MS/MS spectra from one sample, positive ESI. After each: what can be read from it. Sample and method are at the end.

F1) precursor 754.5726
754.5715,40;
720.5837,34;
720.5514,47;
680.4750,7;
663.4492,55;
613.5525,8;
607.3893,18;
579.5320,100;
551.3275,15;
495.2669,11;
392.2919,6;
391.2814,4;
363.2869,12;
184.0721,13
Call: The ion is C43H81NO7P+. A better scan would help confirm this. Retention 456 s.

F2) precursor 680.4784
680.4786,12 (C42H67NO4P+ precursor);
663.4507,87 (C42H64O4P+ (NH3 lost));
607.3889,19 (C38H56O4P+ (C4H11N lost));
551.3263,16 (C34H48O4P+ (C8H19N lost));
495.2633,12 (C30H40O4P+ (C12H27N lost));
439.2019,2;
391.2805,15;
279.1584,5;
209.0791,3;
191.0696,5;
167.0327,14;
149.0229,100;
121.0272,1
Call: Tentative composition C42H67NO4P+. A better scan would help confirm this. Retention 456 s.

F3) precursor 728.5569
728.5573,100 (C41H79NO7P+ precursor);
720.5582,19;
710.5465,1;
587.5376,12 (C39H71O3+ (C2H8NO4P lost));
579.5328,67 (C37H71O4+ (C4H8NO3P lost));
460.2813,3 (C23H43NO6P+);
392.2914,21;
390.2766,1;
339.2876,3;
337.2734,44 (C21H37O3+);
307.2986,2;
294.3153,1;
253.2521,1;
184.0727,3
Call: A weak lead: PE O-36:3, C41H78NO7P, [M+H]+. Retention 446 s.

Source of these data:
Organism or sample type: Homo sapiens
Material: plasma
Study: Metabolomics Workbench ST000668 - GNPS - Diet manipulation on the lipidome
Tags: Metabolomics Workbench, ST000668, MS analysis
